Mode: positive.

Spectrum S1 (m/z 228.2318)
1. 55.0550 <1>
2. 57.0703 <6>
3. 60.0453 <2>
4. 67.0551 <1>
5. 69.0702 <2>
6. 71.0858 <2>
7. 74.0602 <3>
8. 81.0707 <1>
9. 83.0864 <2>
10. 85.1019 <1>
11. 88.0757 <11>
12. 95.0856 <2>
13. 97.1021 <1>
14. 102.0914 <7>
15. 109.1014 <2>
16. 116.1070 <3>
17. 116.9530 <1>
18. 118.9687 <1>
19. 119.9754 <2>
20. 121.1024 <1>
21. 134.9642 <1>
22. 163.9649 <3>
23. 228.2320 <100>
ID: Likely Tetradecanamide, CCCCCCCCCCCCCC(N)=O or a close isomer (C14H29NO, [M+H]+). Likely class: Fatty Acyls. Observed at 5.5 min.
Fragment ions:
- 55.0550 = C4H7+
- 57.0703 = C4H9+
- 60.0453 = C2H6NO+
- 67.0551 = C5H7+
- 69.0702 = C5H9+
- 71.0858 = C5H11+
- 74.0602 = C3H8NO+
- 81.0707 = C6H9+
- 83.0864 = C6H11+
- 85.1019 = C6H13+
- 88.0757 = C4H10NO+
- 95.0856 = C7H11+
- 97.1021 = C7H13+
- 102.0914 = C5H12NO+
- 109.1014 = C8H13+
- 116.1070 = C6H14NO+
- 121.1024 = C9H13+
- 228.2320 = C14H30NO+ precursor
Chance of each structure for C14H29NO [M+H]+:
- 90% Tetradecanamide, CCCCCCCCCCCCCC(N)=O
- 10% other

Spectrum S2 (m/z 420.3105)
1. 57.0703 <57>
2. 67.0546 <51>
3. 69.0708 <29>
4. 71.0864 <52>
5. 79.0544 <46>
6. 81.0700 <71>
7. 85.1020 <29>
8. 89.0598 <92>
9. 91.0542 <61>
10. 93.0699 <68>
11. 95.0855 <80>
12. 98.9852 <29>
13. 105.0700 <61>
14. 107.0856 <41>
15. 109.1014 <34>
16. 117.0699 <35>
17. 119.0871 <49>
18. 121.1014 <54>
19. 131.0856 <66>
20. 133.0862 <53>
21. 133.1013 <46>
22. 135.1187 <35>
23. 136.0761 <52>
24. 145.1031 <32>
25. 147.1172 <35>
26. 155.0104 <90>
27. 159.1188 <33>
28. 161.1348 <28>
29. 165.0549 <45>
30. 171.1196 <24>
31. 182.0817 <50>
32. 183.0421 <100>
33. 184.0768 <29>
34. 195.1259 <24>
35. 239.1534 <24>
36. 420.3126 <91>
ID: C25H42NO4+; most likely C25H41NO4 as [M+H]+. No structure assigned. Observed at 5.6 min.
Fragment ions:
- 57.0703 = C4H9+
- 67.0546 = C5H7+
- 69.0708 = C5H9+
- 71.0864 = C5H11+
- 79.0544 = C6H7+
- 81.0700 = C6H9+
- 85.1020 = C6H13+
- 91.0542 = C7H7+
- 93.0699 = C7H9+
- 95.0855 = C7H11+
- 105.0700 = C8H9+
- 107.0856 = C8H11+
- 109.1014 = C8H13+
- 117.0699 = C9H9+
- 121.1014 = C9H13+
- 131.0856 = C10H11+
- 133.1013 = C10H13+
- 136.0761 = C8H10NO+
- 147.1172 = C11H15+
- 165.0549 = C9H9O3+
- 182.0817 = C9H12NO3+
- 184.0768 = C12H10NO+
- 195.1259 = C11H17NO2+•
- 239.1534 = C13H21NO3+•
- 420.3126 = C25H42NO4+ precursor

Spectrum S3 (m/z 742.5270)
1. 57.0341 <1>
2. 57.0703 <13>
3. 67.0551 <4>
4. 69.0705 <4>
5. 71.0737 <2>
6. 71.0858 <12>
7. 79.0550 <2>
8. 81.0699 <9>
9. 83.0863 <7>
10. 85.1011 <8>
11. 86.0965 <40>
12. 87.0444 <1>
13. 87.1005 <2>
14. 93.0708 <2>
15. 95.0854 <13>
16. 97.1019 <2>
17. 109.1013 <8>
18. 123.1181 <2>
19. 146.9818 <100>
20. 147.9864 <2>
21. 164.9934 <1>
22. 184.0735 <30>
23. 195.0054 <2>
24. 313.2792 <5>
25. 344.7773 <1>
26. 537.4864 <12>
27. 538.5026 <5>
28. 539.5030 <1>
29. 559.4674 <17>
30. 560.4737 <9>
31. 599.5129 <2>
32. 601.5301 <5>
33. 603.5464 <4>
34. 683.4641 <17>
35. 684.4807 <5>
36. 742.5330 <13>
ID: Fragments with one fitting formula: 109.1013 C8H13+, 95.0854 C7H11+, 86.0965 C5H12N+, 85.1011 C6H13+, 83.0863 C6H11+, 81.0699 C6H9+, 71.0858 C5H11+, 57.0703 C4H9+. Observed at 6.0 min.

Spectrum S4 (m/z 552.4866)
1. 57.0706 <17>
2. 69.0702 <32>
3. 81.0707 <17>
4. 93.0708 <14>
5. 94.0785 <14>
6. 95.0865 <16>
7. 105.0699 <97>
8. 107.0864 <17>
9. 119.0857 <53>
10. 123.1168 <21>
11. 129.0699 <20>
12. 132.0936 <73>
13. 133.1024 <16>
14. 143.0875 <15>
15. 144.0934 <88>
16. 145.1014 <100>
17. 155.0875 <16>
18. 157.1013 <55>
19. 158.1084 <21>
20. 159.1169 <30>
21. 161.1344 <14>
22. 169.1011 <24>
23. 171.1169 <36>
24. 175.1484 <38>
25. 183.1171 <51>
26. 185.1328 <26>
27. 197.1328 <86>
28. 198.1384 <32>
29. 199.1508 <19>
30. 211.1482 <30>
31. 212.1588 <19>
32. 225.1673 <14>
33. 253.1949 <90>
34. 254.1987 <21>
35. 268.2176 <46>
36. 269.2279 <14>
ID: Fragments with one fitting formula: 171.1169 C13H15+, 169.1011 C13H13+, 159.1169 C12H15+, 157.1013 C12H13+, 145.1014 C11H13+, 133.1024 C10H13+, 129.0699 C10H9+, 123.1168 C9H15+, 119.0857 C9H11+, 107.0864 C8H11+, 105.0699 C8H9+, 95.0865 C7H11+, 93.0708 C7H9+, 81.0707 C6H9+, 69.0702 C5H9+, 57.0706 C4H9+. Observed at 6.1 min.

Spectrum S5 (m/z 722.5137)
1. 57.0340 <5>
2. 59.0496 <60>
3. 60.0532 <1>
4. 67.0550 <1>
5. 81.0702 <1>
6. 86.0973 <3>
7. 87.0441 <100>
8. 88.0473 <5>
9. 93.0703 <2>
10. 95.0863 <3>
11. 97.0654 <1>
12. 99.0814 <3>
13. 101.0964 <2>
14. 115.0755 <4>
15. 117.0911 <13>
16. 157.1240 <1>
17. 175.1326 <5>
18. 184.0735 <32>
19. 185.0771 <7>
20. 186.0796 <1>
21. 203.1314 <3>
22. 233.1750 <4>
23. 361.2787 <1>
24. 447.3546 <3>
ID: Fragments with one fitting formula: 87.0441 C4H7O2+, 59.0496 C3H7O+, 57.0340 C3H5O+. Observed at 6.2 min.

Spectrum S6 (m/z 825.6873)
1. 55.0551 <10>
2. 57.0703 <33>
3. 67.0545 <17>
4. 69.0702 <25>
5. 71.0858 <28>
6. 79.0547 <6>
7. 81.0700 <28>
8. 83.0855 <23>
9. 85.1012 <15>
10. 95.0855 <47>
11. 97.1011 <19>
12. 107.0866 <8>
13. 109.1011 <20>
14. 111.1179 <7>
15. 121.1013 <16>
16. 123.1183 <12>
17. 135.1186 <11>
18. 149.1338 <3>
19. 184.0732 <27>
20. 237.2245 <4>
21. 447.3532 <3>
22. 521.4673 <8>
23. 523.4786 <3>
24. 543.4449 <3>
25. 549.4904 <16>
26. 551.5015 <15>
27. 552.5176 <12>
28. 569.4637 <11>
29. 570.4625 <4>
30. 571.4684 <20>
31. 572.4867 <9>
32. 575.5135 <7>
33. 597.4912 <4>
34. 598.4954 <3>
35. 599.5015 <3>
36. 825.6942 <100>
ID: Fragments with one fitting formula: 121.1013 C9H13+, 111.1179 C8H15+, 109.1011 C8H13+, 107.0866 C8H11+, 97.1011 C7H13+, 95.0855 C7H11+, 85.1012 C6H13+, 83.0855 C6H11+, 81.0700 C6H9+, 79.0547 C6H7+, 71.0858 C5H11+, 69.0702 C5H9+, 67.0545 C5H7+, 57.0703 C4H9+, 55.0551 C4H7+. Observed at 7.4 min.

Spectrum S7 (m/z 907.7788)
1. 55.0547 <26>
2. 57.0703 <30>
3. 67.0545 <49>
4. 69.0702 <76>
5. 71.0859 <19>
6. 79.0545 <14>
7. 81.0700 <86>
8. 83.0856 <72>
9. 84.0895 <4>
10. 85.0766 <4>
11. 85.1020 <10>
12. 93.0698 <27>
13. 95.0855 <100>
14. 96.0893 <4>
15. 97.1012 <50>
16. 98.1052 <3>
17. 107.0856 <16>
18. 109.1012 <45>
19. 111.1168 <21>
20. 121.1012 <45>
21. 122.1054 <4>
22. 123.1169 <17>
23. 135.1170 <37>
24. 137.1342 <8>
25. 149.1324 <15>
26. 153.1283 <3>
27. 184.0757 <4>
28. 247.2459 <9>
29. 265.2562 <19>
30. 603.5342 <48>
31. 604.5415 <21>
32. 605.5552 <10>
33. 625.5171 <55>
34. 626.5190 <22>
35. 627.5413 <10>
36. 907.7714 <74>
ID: C57H104NaO6+; most likely C57H104O6 as [M+Na]+. No structure assigned. Likely class: Glycerolipids. This scan alone may not settle the call. Observed at 7.4 min.
Fragment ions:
- 55.0547 = C4H7+
- 57.0703 = C4H9+
- 67.0545 = C5H7+
- 69.0702 = C5H9+
- 71.0859 = C5H11+
- 79.0545 = C6H7+
- 81.0700 = C6H9+
- 83.0856 = C6H11+
- 85.1020 = C6H13+
- 93.0698 = C7H9+
- 95.0855 = C7H11+
- 97.1012 = C7H13+
- 107.0856 = C8H11+
- 109.1012 = C8H13+
- 111.1168 = C8H15+
- 121.1012 = C9H13+
- 123.1169 = C9H15+
- 135.1170 = C10H15+
- 149.1324 = C11H17+
- 605.5552 = C39H73O4+
- 907.7714 = C57H104NaO6+ precursor

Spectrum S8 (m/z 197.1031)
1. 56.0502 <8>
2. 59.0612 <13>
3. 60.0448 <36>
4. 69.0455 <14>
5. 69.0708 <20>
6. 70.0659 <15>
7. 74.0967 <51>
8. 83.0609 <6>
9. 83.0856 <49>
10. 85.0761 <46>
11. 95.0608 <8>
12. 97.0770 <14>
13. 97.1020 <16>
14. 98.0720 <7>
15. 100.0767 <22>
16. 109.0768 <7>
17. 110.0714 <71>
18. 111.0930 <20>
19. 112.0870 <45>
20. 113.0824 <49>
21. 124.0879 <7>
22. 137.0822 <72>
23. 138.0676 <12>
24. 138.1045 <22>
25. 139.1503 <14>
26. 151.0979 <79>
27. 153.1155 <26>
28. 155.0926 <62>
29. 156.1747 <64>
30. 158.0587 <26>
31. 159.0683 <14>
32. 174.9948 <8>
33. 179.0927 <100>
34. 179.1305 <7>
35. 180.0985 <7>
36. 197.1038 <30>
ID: Best ion formula, uncertain: C8H13N4O2+. Observed at 7.7 min.
Fragment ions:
- 56.0502 = C3H6N+
- 59.0612 = C2H7N2+
- 60.0448 = C2H6NO+
- 69.0455 = C3H5N2+
- 69.0708 = C5H9+
- 70.0659 = C4H8N+
- 83.0609 = C4H7N2+
- 83.0856 = C6H11+
- 85.0761 = C4H9N2+
- 95.0608 = C5H7N2+
- 97.0770 = C5H9N2+
- 98.0720 = C4H8N3+ (loss of C4H5NO2)
- 100.0767 = C5H10NO+ (loss of C3H3N3O)
- 109.0768 = C6H9N2+ (loss of C2H4N2O2)
- 110.0714 = C5H8N3+ (loss of C3H5NO2)
- 112.0870 = C5H10N3+ (loss of C3H3NO2)
- 113.0824 = C4H9N4+ (loss of C4H4O2)
- 124.0879 = C6H10N3+ (loss of C2H3NO2)
- 137.0822 = C6H9N4+ (loss of C2H4O2)
- 151.0979 = C7H11N4+ (loss of CH2O2)
- 155.0926 = C6H11N4O+ (loss of C2H2O)
- 179.0927 = C8H11N4O+ (loss of H2O)
- 197.1038 = C8H13N4O2+ precursor

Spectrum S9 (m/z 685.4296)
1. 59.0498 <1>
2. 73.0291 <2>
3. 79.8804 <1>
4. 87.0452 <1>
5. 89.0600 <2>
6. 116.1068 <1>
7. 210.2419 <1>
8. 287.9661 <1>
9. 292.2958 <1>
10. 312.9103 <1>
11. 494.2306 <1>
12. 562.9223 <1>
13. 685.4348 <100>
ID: Best ion formula, uncertain: C42H63NaO4P+. Another ion of the same compound would help confirm this. Observed at 7.7 min.

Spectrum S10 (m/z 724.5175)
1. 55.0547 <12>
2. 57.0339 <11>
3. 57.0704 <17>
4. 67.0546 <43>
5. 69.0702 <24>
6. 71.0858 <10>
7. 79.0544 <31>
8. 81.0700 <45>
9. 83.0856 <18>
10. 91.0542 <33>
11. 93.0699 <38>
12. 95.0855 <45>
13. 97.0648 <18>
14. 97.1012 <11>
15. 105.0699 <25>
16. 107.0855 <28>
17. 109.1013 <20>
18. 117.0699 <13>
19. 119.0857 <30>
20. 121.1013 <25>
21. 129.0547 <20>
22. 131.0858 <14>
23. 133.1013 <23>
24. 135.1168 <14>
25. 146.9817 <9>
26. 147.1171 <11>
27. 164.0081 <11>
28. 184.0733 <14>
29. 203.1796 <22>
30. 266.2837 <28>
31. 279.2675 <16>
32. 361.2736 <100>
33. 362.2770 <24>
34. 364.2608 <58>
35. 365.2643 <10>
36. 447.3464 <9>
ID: Fragments with one fitting formula: 147.1171 C11H15+, 135.1168 C10H15+, 133.1013 C10H13+, 131.0858 C10H11+, 121.1013 C9H13+, 119.0857 C9H11+, 117.0699 C9H9+, 109.1013 C8H13+, 107.0855 C8H11+, 105.0699 C8H9+, 97.1012 C7H13+, 95.0855 C7H11+, 93.0699 C7H9+, 91.0542 C7H7+, 83.0856 C6H11+, 81.0700 C6H9+, 79.0544 C6H7+, 71.0858 C5H11+, 69.0702 C5H9+, 67.0546 C5H7+, 57.0704 C4H9+, 57.0339 C3H5O+, 55.0547 C4H7+. Tentative formulas, best first: C44H70NO7+ 0.08. Observed at 7.8 min.

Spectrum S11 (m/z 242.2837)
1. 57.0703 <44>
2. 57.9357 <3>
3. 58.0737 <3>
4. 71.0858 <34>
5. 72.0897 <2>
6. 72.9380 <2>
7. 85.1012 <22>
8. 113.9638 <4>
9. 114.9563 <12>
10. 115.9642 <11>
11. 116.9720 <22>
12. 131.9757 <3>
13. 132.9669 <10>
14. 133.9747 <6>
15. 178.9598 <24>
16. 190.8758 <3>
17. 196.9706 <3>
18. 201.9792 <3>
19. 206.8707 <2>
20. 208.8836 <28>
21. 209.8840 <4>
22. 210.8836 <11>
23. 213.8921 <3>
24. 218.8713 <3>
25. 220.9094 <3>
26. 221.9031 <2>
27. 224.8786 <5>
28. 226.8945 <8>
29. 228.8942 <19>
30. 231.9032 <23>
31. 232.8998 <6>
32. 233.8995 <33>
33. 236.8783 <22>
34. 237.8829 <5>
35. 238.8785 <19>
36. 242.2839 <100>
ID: Ion formula C16H36N+; adduct and structure open. Much of the strong signal is not assigned to this ion. Observed at 7.8 min.

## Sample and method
Sample origin: Mus musculus
Instrument: Q-Exactive
Preparation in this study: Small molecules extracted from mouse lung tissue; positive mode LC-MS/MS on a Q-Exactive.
This injection: treatment: air control; latitude and longitude as deposited: 32.84 N, 117.26 W; method: positive mode LC-MS/MS, Q-Exactive; genotype: LDLR knockout; setting: On counter; medium: high-fat diet; material: lung tissue; time: 6 weeks
Project: Mouse Lung Tissue Extract
